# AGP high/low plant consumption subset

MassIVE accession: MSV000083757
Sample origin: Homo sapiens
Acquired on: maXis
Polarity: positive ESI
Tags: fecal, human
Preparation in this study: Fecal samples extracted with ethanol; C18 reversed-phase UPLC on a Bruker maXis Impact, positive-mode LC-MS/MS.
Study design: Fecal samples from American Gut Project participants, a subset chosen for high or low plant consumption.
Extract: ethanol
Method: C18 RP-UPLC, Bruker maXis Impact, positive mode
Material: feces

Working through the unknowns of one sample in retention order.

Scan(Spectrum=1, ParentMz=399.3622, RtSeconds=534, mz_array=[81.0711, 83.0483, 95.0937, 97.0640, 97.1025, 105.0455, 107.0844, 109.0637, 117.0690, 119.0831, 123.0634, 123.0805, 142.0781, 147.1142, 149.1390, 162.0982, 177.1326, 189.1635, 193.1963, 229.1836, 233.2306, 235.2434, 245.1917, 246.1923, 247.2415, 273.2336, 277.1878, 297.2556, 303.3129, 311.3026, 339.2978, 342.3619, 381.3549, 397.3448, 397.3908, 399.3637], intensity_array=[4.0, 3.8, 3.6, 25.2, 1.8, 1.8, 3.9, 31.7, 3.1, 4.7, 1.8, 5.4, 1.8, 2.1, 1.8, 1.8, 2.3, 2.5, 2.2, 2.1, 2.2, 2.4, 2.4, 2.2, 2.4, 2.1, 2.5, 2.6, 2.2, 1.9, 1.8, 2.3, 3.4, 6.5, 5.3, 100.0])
Tentative formulas, best first: C28H47O+ 0.93. If C28H47O+: peaks explained: 297.2556 C22H33+, 247.2415 C18H31+, 189.1635 C14H21+, 123.0805 C8H11O+, 117.0690 C9H9+, 109.0637 C7H9O+, 107.0844 C8H11+, 97.0640 C6H9O+, 83.0483 C5H7O+.

Scan(Spectrum=2, ParentMz=399.3627, RtSeconds=535, mz_array=[77.0388, 79.0543, 81.0689, 91.0506, 95.0866, 97.0653, 97.0960, 98.0674, 109.0640, 109.1012, 110.0664, 111.1182, 119.0835, 121.0964, 123.0797, 123.1170, 125.1307, 133.1029, 135.1158, 147.1158, 177.1663, 179.1420, 187.1468, 213.1645, 231.1805, 241.1887, 255.2143, 260.2168, 287.2364, 313.2438, 313.3005, 325.2945, 381.3545, 382.3482, 397.3416, 399.3624], intensity_array=[0.9, 2.8, 1.0, 0.8, 0.8, 16.2, 0.9, 1.2, 18.0, 2.6, 1.7, 1.5, 1.1, 1.3, 3.8, 1.8, 0.8, 2.1, 1.9, 0.9, 1.0, 0.9, 1.2, 0.8, 0.8, 1.5, 1.0, 1.1, 1.0, 0.9, 1.0, 1.2, 1.4, 1.4, 2.8, 100.0], ann=["C6H5+", "C6H7+", "C6H9+", "", "", "C6H9O+", "", "", "C7H9O+", "C8H13+", "", "", "", "", "C8H11O+", "C9H15+", "", "", "C10H15+", "C11H15+", "", "C12H19O+", "C14H19+", "", "", "", "", "", "C20H31O+ (C8H16 lost)", "", "", "", "", "", "", "C28H47O+ precursor"])
Composition C28H47O+; not identified further. Likely class: Steroids and steroid derivatives. This scan alone may not settle the call.
Candidates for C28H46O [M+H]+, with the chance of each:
CCC(C)CCCC(C)C1CCC2C3CCC4=CC(=O)CCC4(C)C3CCC12C (18%)
campest-4-en-3-one, CC(C)C(C)CCC(C)C1CCC2C3CCC4=CC(=O)CCC4(C)C3CCC12C (9%)
Brassicasterol, CC(C)C(C)C=CC(C)C1CCC2C3CC=C4CC(O)CCC4(C)C3CCC12C (7%)
CC(C)CCCC(C)C1CCC2C3C(C)CC4=CC(=O)CCC4(C)C3CCC12C (6%)
something else (60%)

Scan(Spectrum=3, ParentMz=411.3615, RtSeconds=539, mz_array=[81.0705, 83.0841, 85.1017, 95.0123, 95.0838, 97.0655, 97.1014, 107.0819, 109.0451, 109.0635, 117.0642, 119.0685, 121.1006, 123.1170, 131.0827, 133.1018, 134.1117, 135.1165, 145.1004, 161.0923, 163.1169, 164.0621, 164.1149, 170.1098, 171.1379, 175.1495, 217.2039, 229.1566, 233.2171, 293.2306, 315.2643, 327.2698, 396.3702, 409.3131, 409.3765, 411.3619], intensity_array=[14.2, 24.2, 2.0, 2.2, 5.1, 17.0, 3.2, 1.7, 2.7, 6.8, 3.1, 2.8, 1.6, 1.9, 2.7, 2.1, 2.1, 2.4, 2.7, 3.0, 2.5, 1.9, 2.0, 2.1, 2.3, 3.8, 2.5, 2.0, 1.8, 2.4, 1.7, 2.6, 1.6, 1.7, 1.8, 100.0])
Tentative composition C29H47O+.

Scan(Spectrum=4, ParentMz=387.3617, RtSeconds=540, mz_array=[81.0712, 83.0857, 91.0536, 93.0679, 95.0841, 97.0654, 107.0826, 109.1026, 111.1162, 121.1036, 123.1170, 125.1341, 132.9922, 133.1005, 134.1039, 135.1148, 147.1130, 149.1318, 151.1409, 159.1208, 161.1318, 165.1607, 175.1525, 193.1922, 201.1632, 203.1803, 215.1840, 219.1752, 233.1776, 233.2304, 243.2133, 249.2547, 287.2679, 369.3510, 370.3555, 385.3504], intensity_array=[7.0, 6.8, 5.8, 5.7, 7.4, 6.1, 9.8, 13.3, 14.0, 8.1, 13.3, 5.7, 5.8, 29.9, 6.5, 10.2, 20.8, 15.7, 6.1, 6.7, 17.9, 10.0, 9.8, 6.9, 6.9, 18.5, 5.6, 8.1, 5.8, 5.7, 12.2, 13.9, 10.6, 100.0, 19.0, 21.1], ann=["", "C6H11+", "C7H7+", "", "", "", "", "", "C8H15+", "", "C9H15+", "", "", "C10H13+", "", "", "", "C11H17+", "", "", "C12H17+", "", "", "", "C15H21+ (C12H26O lost)", "", "", "", "", "", "", "", "", "C27H45+ (H2O lost)", "", ""])
Composition C27H47O+; not identified further. This scan alone may not settle the call.
Candidates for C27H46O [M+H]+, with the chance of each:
5alpha-cholest-7-en-3beta-ol, CC(C)CCCC(C)C1CCC2C3=CCC4CC(O)CCC4(C)C3CCC21C (8%)
Cholestan-3-One, CC(C)CCCC(C)C1CCC2C3CCC4CC(=O)CCC4(C)C3CCC12C (8%)
CC(C)CCCC(C)C1CCC2C3C(CCC12C)C1(C)CCCC(O)C12CC32 (6%)
Cholesterol, CC(C)CCCC(C)C1CCC2C3CC=C4CC(O)CCC4(C)C3CCC12C (4%)
CC(C)CCCC(C)C1CCC2C3C(=O)CC4CCCCC4(C)C3CCC12C (4%)
something else (70%)

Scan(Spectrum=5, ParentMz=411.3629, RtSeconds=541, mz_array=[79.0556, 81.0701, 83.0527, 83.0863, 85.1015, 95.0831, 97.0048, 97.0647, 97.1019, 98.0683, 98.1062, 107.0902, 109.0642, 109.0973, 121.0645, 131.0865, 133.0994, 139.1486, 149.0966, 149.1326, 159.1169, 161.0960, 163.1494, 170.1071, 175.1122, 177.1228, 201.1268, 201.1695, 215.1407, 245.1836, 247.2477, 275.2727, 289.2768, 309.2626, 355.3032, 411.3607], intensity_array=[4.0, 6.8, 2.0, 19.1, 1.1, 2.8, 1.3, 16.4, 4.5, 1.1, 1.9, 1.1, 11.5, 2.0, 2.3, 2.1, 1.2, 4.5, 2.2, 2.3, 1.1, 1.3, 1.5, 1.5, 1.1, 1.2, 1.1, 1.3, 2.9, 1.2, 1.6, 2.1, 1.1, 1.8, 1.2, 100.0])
Composition C29H47O+; not identified further. This scan alone may not settle the call.

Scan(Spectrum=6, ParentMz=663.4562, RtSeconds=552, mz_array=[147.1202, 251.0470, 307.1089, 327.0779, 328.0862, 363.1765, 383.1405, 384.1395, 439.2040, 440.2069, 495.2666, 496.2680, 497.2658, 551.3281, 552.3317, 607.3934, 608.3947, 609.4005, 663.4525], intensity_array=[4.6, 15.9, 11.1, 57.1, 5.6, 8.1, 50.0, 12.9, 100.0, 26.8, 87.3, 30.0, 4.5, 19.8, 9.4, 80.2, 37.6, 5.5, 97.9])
Composition C42H64O4P+; not identified further.

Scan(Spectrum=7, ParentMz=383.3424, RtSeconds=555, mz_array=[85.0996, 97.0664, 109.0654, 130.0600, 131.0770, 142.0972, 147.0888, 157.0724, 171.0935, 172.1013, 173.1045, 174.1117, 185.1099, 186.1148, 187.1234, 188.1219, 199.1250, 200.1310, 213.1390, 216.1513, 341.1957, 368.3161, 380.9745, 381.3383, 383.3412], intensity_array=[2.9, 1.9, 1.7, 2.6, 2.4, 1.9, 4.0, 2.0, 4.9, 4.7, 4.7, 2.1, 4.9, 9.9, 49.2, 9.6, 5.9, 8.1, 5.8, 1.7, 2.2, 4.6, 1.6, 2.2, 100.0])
Tentative composition C26H43N2+. This scan alone may not settle the call.

Scan(Spectrum=8, ParentMz=722.4921, RtSeconds=556, mz_array=[251.0475, 252.0462, 327.0767, 328.0803, 363.1671, 383.1434, 384.1436, 439.2030, 440.2061, 495.2664, 496.2708, 497.2699, 551.3281, 552.3343, 607.3952, 608.3885, 609.4064, 663.4534, 664.4564, 665.4589, 685.4369, 686.4392], intensity_array=[13.4, 3.8, 29.7, 6.1, 3.4, 18.8, 6.2, 55.5, 13.7, 80.5, 20.7, 4.3, 16.4, 6.8, 29.5, 10.5, 4.2, 100.0, 43.2, 6.9, 63.3, 16.2], ann=["", "", "C18H16O4P+", "", "", "", "", "C26H32O4P+", "", "", "", "", "C34H48O4P+ (C10H21NO lost)", "", "", "", "", "C42H64O4P+ (C2H5NO lost)", "", "", "", ""])
Tentative composition C44H69NO5P+.

Scan(Spectrum=9, ParentMz=383.3418, RtSeconds=556, mz_array=[146.0979, 147.0915, 158.0838, 171.0906, 172.1063, 173.1049, 174.1138, 185.1081, 186.1147, 186.2406, 187.1211, 188.1238, 192.7934, 198.1095, 199.1218, 200.1341, 213.1389, 255.1238, 286.2403, 368.3168, 383.3411], intensity_array=[2.0, 1.8, 2.3, 13.7, 6.1, 2.7, 4.2, 7.9, 15.5, 3.4, 45.7, 8.3, 4.7, 1.8, 7.9, 6.9, 4.5, 2.6, 1.6, 5.3, 100.0], ann=["", "", "", "C11H11N2+", "", "", "", "", "C12H14N2+•", "", "C12H15N2+ (C14H28 lost)", "", "", "", "C13H15N2+ (C13H28 lost)", "", "", "", "", "C25H40N2+•", "C26H43N2+ precursor"])
Tentative composition C26H43N2+.

Scan(Spectrum=10, ParentMz=383.3435, RtSeconds=558, mz_array=[81.0676, 107.0824, 130.0638, 143.1341, 146.0915, 147.0674, 157.0765, 158.0868, 160.0996, 171.0876, 172.1009, 173.1069, 174.1154, 183.1881, 185.1036, 186.1152, 187.1218, 188.1258, 198.1144, 200.1333, 212.1271, 213.1381, 368.3126, 381.2251, 383.3419], intensity_array=[2.4, 2.5, 4.0, 4.6, 3.4, 2.2, 4.8, 3.2, 3.6, 2.4, 6.2, 7.4, 3.9, 2.5, 3.4, 8.6, 29.6, 10.3, 2.7, 6.3, 2.7, 3.4, 1.7, 1.9, 100.0], ann=["", "", "C9H8N+", "", "", "", "", "", "C10H12N2+•", "", "", "C11H13N2+", "", "", "", "C12H14N2+•", "C12H15N2+ (C14H28 lost)", "", "", "", "", "C14H17N2+ (C12H26 lost)", "", "", "C26H43N2+ precursor"])
Tentative composition C26H43N2+. This scan alone may not settle the call.

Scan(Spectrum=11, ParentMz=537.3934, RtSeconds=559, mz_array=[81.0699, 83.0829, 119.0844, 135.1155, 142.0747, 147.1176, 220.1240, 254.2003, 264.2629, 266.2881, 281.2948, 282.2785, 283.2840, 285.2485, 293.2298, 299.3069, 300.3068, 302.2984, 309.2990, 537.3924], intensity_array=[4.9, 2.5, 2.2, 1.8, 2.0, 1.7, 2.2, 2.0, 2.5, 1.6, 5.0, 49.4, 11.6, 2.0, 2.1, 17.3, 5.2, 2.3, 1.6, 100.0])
Tentative composition C35H53O4+. This scan alone may not settle the call.

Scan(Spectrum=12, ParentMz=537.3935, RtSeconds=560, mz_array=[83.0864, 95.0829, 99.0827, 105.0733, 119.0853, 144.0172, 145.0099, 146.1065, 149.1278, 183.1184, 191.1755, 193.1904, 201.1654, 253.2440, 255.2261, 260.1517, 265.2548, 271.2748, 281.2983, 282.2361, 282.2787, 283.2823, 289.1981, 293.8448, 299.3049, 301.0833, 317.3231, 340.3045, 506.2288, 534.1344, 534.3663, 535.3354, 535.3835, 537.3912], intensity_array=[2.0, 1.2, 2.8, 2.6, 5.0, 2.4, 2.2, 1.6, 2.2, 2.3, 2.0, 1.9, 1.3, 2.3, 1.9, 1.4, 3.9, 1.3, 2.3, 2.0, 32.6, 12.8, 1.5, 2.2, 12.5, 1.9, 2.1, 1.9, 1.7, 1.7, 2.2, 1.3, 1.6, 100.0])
Tentative composition C35H53O4+. This scan alone may not settle the call.

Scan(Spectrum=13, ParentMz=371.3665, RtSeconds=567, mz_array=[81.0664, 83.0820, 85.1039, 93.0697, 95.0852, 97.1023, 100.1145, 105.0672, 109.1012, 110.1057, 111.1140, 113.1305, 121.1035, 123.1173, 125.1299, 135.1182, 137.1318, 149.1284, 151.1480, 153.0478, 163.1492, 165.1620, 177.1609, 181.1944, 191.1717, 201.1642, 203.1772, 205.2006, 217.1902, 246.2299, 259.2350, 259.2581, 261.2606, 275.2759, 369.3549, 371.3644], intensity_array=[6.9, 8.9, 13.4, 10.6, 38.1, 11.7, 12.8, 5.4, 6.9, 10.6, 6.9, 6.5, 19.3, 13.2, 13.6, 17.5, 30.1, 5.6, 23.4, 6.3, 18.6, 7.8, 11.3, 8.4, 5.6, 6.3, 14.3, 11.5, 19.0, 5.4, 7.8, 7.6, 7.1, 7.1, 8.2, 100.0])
Composition C27H47+; not identified further. This scan alone may not settle the call.

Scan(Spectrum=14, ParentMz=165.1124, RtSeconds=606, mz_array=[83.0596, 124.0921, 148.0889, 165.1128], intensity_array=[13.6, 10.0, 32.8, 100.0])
Tentative composition C7H17O4+.

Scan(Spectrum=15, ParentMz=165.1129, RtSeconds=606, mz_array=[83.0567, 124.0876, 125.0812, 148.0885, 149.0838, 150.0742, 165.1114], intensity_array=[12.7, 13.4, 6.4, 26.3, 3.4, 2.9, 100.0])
Composition C8H13N4+; not identified further. This scan alone may not settle the call.

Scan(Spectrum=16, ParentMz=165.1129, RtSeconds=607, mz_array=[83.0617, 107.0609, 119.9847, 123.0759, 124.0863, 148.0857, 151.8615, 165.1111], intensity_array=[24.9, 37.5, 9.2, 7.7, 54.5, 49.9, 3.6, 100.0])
Precursor loses NH3 to 148.0857. Small ions: 148.0857 C8H10N3+, 124.0863 C6H10N3+.
